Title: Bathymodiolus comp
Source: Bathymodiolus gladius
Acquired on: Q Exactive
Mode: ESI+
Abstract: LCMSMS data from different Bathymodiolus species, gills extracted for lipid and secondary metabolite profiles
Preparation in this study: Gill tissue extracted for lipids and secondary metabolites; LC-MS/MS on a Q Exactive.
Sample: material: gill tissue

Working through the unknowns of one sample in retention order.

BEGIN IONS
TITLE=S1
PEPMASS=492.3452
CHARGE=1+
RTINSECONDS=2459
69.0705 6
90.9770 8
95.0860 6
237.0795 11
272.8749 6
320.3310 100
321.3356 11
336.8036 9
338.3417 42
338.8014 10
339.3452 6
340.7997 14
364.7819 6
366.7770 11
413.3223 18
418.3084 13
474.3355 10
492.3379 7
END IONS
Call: The ion is C25H51NO6P+.

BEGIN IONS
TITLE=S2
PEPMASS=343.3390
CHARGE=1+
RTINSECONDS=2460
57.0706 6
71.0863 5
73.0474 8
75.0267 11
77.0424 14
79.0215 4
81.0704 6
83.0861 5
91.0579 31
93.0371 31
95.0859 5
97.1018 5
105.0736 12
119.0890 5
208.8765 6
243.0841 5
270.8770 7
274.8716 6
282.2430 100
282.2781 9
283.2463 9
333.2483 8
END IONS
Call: Small ions: 97.1018 C7H13+, 81.0704 C6H9+.

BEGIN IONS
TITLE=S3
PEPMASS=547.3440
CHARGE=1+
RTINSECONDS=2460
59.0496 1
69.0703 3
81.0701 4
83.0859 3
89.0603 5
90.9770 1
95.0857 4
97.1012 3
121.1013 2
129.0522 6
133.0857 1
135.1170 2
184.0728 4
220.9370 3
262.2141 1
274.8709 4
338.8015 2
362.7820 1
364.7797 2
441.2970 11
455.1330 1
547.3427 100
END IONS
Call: Small ions: 135.1170 C10H15+, 121.1013 C9H13+, 97.1012 C7H13+, 95.0857 C7H11+, 89.0603 C4H9O2+, 83.0859 C6H11+, 81.0701 C6H9+, 69.0703 C5H9+, 59.0496 C3H7O+.
